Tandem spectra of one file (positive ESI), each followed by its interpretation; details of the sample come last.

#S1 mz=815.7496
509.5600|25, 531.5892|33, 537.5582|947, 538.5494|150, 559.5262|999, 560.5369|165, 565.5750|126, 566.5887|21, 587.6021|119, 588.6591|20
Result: Ion formula probably C51H100NaO5+. This ion alone may not settle the call. It comes off at 1744 s.

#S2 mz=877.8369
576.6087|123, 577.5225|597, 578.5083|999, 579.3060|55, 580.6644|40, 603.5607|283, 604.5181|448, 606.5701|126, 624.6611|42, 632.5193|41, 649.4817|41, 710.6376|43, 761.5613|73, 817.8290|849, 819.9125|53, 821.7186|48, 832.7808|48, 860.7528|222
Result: Ion formula probably C55H109N2O5+. A better scan would help confirm this. It comes off at 1744 s.

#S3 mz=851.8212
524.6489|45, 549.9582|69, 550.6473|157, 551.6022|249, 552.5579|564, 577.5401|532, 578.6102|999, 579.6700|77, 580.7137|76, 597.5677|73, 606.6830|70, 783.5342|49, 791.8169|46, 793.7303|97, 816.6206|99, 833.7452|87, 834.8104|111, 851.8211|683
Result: Ion formula probably C53H107N2O5+. A better scan would help confirm this. It comes off at 1745 s.

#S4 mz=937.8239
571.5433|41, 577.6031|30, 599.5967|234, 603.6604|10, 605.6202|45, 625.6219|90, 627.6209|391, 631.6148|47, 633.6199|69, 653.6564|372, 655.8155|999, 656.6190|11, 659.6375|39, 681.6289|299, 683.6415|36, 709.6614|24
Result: Ion formula C59H110NaO6+; adduct and structure open. A better scan would help confirm this. It comes off at 1747 s.

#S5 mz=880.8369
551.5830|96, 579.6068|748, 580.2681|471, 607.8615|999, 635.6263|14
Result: Ion formula C55H110NO6+; adduct and structure open. A better scan would help confirm this. Much of the strong signal is not assigned to this ion. It comes off at 1750 s.

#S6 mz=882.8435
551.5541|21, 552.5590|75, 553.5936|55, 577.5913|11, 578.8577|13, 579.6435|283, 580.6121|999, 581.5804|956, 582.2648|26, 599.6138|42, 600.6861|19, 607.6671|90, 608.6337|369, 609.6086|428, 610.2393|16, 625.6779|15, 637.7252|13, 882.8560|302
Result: Ion formula probably C55H110NO6+. The selected precursor is its M+2 isotope peak. It comes off at 1753 s.

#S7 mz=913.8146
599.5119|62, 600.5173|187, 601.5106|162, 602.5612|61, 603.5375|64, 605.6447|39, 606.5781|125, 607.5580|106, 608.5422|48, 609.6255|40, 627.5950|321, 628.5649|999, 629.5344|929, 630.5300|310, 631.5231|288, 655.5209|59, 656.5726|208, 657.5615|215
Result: Ion formula probably C57H108NaO6+. The selected precursor is its M+2 isotope peak. It comes off at 1753 s.

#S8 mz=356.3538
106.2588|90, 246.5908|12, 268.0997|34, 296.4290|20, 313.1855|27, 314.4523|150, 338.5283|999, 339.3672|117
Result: Ion formula C22H46NO2+; adduct and structure open. Much of the strong signal is not assigned to this ion. It comes off at 1754 s.

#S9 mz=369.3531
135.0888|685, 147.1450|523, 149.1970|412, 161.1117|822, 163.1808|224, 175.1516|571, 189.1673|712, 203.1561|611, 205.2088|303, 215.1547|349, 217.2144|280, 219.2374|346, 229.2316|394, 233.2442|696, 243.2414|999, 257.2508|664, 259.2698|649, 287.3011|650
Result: Ion formula C27H45+; adduct and structure open. A better scan would help confirm this. Much of the strong signal is not assigned to this ion. It comes off at 1754 s.

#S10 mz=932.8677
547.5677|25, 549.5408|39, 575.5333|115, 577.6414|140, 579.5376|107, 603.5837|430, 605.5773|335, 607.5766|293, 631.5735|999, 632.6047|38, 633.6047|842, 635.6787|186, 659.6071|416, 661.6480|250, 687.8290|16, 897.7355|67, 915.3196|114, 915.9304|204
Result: Ion formula C59H114NO6+; adduct and structure open. It comes off at 1755 s.

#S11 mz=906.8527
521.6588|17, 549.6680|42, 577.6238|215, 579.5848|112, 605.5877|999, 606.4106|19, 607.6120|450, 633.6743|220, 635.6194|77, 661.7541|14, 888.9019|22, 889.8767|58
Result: Ion formula probably C57H112NO6+. It comes off at 1757 s.

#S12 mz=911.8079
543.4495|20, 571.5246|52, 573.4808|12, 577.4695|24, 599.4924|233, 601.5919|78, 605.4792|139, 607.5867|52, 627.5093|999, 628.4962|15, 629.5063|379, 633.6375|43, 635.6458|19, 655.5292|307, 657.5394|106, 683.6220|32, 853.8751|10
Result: Ion formula C57H108NaO6+; adduct and structure open. A better scan would help confirm this. It comes off at 1758 s.

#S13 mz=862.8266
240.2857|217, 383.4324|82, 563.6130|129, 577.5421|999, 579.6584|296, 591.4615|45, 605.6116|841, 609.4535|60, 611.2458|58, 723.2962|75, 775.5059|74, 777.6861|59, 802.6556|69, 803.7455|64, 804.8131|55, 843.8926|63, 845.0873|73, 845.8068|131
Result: Ion formula probably C55H108NO5+. It comes off at 1762 s.

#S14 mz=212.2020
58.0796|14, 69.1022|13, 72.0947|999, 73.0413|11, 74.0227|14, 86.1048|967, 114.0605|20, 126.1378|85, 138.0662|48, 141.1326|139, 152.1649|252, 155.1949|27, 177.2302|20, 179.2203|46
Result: Ion formula C13H26NO+; adduct and structure open. A better scan would help confirm this. Much of the strong signal is not assigned to this ion. It comes off at 1763 s.

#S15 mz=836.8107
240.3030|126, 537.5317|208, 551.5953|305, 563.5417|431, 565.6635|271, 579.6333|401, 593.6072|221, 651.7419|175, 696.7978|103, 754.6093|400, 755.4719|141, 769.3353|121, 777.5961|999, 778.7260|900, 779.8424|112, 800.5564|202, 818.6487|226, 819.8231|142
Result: Ion formula probably C53H106NO5+. It comes off at 1764 s.

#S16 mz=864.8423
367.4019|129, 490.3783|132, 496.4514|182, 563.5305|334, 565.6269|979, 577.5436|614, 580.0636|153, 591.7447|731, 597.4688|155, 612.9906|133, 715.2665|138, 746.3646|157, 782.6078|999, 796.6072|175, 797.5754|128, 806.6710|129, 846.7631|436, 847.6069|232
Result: Ion formula probably C55H110NO5+. A better scan would help confirm this. It comes off at 1766 s.

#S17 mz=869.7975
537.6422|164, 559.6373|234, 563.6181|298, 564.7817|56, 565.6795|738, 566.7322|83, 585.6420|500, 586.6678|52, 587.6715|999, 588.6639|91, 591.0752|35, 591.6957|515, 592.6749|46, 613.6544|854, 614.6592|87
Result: Ion formula probably C55H106NaO5+. This ion alone may not settle the call. It comes off at 1766 s.

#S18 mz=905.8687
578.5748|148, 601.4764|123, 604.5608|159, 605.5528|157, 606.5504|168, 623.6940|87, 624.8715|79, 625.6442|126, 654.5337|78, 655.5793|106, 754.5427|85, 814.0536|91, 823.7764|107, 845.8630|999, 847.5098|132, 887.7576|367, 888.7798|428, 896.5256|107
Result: Ion formula probably C57H113N2O5+. This ion alone may not settle the call. It comes off at 1769 s.

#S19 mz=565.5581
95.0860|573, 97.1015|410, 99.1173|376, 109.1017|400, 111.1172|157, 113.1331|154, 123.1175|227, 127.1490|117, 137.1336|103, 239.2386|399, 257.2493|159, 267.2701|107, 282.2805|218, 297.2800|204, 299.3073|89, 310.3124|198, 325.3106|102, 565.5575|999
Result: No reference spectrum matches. Formula candidates: C37H73O3+ (score 0.83, explains 79%). Top candidate: [M+H]+ of C37H72O3. Under C37H73O3+: peaks explained: 297.2800 C19H37O2+, 267.2701 C18H35O+, 257.2493 C16H33O2+, 239.2386 C16H31O+, 137.1336 C10H17+, 127.1490 C9H19+, 123.1175 C9H15+, 113.1331 C8H17+, 111.1172 C8H15+, 109.1017 C8H13+, 99.1173 C7H15+, 97.1015 C7H13+, 95.0860 C7H11+. It comes off at 1769 s.

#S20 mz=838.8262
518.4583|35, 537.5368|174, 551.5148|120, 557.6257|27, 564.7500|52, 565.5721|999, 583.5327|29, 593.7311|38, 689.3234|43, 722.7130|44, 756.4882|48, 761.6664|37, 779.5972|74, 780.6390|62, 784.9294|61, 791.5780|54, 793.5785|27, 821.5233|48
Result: Ion formula probably C53H108NO5+. It comes off at 1770 s.

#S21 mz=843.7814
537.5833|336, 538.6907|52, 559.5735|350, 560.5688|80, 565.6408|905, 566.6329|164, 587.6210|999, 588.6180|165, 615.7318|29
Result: Ion formula probably C53H104NaO5+. This ion alone may not settle the call. It comes off at 1771 s.

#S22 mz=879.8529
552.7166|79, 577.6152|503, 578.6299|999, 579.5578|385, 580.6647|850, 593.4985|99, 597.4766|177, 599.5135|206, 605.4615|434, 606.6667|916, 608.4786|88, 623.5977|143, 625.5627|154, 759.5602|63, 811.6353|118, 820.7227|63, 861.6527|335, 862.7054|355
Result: Ion formula probably C55H111N2O5+. This ion alone may not settle the call. It comes off at 1771 s.

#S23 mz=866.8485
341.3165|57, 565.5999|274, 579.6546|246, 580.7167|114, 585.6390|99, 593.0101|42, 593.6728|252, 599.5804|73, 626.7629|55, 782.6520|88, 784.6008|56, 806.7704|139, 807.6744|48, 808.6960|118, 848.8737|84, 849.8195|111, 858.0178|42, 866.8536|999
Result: Ion formula probably C55H110NO5+. The selected precursor is its M+2 isotope peak. It comes off at 1772 s.

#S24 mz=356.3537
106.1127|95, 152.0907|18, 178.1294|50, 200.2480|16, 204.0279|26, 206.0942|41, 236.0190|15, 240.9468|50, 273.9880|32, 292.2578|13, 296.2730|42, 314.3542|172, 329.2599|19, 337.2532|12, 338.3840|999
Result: Ion formula probably C22H46NO2+. A better scan would help confirm this. Much of the strong signal is not assigned to this ion. It comes off at 1772 s.

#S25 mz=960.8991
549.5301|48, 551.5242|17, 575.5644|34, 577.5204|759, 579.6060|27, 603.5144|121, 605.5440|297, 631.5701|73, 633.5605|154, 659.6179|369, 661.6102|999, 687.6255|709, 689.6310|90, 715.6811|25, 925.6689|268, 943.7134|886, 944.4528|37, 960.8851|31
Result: Ion formula C61H118NO6+; adduct and structure open. It comes off at 1773 s.

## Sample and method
Source: Homo sapiens
Instrument: LTQ Orbitrap Velos
Preparation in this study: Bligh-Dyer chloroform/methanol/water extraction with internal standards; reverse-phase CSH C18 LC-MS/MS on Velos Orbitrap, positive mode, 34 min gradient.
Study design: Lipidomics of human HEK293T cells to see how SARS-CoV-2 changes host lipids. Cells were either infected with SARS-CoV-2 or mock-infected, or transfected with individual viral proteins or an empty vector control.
Sample: strain: HEK293T; material: cells; time: 48 h; treatment: viral protein S plasmid
Study: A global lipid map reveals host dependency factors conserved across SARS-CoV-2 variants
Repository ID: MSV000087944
